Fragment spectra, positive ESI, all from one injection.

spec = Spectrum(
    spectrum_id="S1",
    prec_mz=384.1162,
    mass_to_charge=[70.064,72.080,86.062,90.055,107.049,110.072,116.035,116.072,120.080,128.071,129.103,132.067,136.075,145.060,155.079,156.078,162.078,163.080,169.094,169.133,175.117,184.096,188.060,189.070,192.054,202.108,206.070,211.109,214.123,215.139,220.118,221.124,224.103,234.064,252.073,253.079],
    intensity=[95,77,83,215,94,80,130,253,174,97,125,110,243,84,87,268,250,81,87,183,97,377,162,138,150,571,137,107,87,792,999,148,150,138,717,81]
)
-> Losses from the precursor: C5H8O4 to 252.073. Peaks explained: 252.073 C9H10N5O4+, 184.096 C9H14NO3+, 162.078 C7H8N5+, 90.055 C3H8NO2+. Tentative composition C14H18N5O8+. Elutes at 176 s.

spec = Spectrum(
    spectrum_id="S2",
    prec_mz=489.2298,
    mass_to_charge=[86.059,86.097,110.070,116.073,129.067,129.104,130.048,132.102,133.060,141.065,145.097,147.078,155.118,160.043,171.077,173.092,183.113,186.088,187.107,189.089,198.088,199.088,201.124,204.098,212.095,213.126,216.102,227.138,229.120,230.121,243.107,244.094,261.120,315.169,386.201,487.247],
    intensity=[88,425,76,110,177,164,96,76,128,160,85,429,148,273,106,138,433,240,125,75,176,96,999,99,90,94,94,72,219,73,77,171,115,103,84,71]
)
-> Small ions: 173.092 C7H13N2O3+, 155.118 C8H15N2O+, 86.097 C5H12N+. Possible markers: 86.097 (leucine or isoleucine immonium). Formula: undetermined. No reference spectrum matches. Elutes at 179 s.

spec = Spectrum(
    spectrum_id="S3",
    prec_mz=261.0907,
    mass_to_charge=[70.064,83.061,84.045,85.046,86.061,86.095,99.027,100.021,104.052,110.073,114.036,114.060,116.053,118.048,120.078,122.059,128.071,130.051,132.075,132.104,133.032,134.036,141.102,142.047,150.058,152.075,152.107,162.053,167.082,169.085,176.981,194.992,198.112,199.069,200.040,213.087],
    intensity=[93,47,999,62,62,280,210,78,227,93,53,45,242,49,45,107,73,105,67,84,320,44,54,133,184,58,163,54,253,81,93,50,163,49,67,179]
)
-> Losses from the precursor: CH4S to 213.087. Fragment formulas: 167.082 C8H11N2O2+, 133.032 C5H9O2S+, 116.053 C5H10NS+, 84.045 C4H6NO+. [M+H]+ of C10H16N2O4S; a weak lead is PyroGlu-Met, CSCCC(NC(=O)C1CCC(=O)N1)C(=O)O or something close to it. Elutes at 180 s.
Candidates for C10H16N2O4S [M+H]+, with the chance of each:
- PyroGlu-Met, CSCCC(NC(=O)C1CCC(=O)N1)C(=O)O 0.24
- none of these 0.76

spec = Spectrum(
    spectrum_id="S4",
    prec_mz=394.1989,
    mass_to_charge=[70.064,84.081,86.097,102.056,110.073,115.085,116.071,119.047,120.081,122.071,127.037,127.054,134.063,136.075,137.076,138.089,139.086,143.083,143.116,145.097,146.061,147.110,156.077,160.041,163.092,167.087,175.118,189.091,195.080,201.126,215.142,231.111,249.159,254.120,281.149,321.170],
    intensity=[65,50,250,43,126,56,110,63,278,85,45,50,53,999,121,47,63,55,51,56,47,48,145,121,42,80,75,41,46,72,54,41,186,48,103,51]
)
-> Small ions: 136.075 C8H10NO+, 120.081 C8H10N+, 86.097 C5H12N+. Possible markers: 136.075 (tyrosine immonium), 120.081 (phenylalanine immonium), 86.097 (leucine or isoleucine immonium). Formula: undetermined. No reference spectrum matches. Elutes at 209 s.

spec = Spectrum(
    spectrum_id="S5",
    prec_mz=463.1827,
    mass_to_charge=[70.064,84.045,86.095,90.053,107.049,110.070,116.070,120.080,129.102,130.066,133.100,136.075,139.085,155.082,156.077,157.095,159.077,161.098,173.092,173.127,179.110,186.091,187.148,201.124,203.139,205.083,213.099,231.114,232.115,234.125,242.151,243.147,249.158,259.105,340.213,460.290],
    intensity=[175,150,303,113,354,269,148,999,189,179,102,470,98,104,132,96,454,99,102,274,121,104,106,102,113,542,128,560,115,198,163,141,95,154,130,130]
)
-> Peaks explained: 231.114 C13H15N2O2+, 205.083 C7H13N2O5+, 120.080 C8H10N+. Tentative composition C21H27N4O8+. Elutes at 217 s.
Candidates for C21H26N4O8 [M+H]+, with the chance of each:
- CC(NC(=O)C(CC(=O)O)NC(=O)C(Cc1ccccc1)NC(=O)C1CCC(=O)N1)C(=O)O (in silico) 0.09
- COC(=O)CNC(=O)C(CC(=O)O)NC(=O)C(Cc1ccccc1)NC(=O)C1CCC(=O)N1 (in silico) 0.03
- none of these 0.88

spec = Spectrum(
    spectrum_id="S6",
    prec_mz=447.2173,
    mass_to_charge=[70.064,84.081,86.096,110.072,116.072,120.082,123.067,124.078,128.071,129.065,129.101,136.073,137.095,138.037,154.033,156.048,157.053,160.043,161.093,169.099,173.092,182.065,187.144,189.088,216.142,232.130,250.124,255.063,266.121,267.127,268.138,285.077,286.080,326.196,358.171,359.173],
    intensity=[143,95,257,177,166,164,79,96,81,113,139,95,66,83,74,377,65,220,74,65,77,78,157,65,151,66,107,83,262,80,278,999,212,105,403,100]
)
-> Small ions: 110.072 C5H8N3+, 86.096 C5H12N+, 84.081 C5H10N+. Possible markers: 110.072 (histidine immonium), 86.096 (leucine or isoleucine immonium). Formula: undetermined. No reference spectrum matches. Elutes at 228 s.

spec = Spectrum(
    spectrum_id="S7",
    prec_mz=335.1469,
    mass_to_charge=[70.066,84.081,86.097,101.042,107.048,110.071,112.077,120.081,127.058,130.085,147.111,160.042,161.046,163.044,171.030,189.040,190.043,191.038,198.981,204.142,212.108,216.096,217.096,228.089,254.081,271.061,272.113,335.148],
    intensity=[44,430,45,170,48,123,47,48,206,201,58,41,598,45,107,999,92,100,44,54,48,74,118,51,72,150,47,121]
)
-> Fragments: 189.040 C8H13OS2+, 130.085 C6H12NO2+, 127.058 C7H11S+, 84.081 C5H10N+. [M+H]+ of C14H26N2O3S2; best candidate, uncertain: Lipoyllysine, NC(CCCCNC(=O)CCCCC1CCSS1)C(=O)O. Elutes at 230 s.
Candidates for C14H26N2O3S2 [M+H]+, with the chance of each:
- Lipoyllysine, NC(CCCCNC(=O)CCCCC1CCSS1)C(=O)O 0.53
- none of these 0.47

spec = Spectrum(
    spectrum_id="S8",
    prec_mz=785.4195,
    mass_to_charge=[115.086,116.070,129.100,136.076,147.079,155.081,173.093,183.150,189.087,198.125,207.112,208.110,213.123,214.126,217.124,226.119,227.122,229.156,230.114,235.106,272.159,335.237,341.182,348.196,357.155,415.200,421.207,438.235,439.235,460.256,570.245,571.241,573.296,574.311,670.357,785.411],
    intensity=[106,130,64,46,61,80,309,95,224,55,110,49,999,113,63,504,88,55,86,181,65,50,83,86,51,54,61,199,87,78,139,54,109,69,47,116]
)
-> Small ions: 116.070 C5H10NO2+, 115.086 C5H11N2O+. Formula: undetermined. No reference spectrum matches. Elutes at 243 s.

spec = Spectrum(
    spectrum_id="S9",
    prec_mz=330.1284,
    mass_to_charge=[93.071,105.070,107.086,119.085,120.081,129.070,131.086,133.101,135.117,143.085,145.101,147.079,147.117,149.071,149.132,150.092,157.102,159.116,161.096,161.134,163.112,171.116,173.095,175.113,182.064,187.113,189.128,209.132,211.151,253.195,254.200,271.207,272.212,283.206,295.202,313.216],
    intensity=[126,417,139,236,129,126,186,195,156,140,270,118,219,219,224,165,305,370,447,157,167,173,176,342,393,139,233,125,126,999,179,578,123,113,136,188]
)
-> Main product ions: 182.064 C9H12NOS+, 161.096 C11H13O+, 159.116 C12H15+, 105.070 C8H9+. The ion is C17H20N3O2S+. Elutes at 250 s.

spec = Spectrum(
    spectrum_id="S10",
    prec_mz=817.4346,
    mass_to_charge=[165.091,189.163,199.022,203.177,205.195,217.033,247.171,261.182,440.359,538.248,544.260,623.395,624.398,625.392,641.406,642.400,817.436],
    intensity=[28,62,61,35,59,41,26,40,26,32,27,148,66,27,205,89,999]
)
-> [M+Na]+ of C42H66O14; a weak lead is Wedelin, CC1(C)CCC2(C(=O)OC3OC(CO)C(O)C(O)C3O)CCC3(C)C(=CCC4C5(C)CCC(OC6OC(C(=O)O)C(O)C(O)C6O)C(C)(C)C5CCC43C)C2C1 or something close to it. Elutes at 320 s.
Candidates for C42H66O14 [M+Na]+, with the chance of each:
- Wedelin, CC1(C)CCC2(C(=O)OC3OC(CO)C(O)C(O)C3O)CCC3(C)C(=CCC4C5(C)CCC(OC6OC(C(=O)O)C(O)C(O)C6O)C(C)(C)C5CCC43C)C2C1 0.06
- CC1CCC2(C(=O)OC3OC(CO)C(O)C(O)C3O)CCC3(C)C(=CCC4C5(C)CCC(OC6OC(C(=O)O)C(O)C(O)C6O)C(C)(C)C5CCC43C)C2C1C 0.04
- none of these 0.90

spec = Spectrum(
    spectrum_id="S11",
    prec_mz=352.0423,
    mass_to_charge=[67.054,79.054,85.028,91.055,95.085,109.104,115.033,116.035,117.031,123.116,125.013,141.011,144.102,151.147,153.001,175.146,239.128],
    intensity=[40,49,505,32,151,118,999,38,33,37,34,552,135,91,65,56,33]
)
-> [M+H]+ of C14H13N3O4S2, probably Meloxicam, Cc1cnc(NC(=O)C2=C(O)c3ccccc3S(=O)(=O)N2C)s1. Elutes at 329 s.
Candidates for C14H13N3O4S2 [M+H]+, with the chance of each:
- Meloxicam, Cc1cnc(NC(=O)C2=C(O)c3ccccc3S(=O)(=O)N2C)s1 0.82
- CN1C(C(=O)N=c2sccn2C)=C(O)c2ccccc2S1(=O)=O (in silico) 0.03
- none of these 0.15

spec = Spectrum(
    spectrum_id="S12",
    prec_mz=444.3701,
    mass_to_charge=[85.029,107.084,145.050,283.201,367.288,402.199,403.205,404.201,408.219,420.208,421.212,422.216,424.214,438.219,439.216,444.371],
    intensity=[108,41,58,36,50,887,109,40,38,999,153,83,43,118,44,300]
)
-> Small ions: 145.050 C6H9O4+, 85.029 C4H5O2+. Formula: undetermined. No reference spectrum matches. Elutes at 417 s.

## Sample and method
Organism: Acinonyx jubatus
Acquired on: maXis
Treatment: original diet (Special Beef)
Method: C18 positive ESI maXis
Material: feces
Health: healthy
Project: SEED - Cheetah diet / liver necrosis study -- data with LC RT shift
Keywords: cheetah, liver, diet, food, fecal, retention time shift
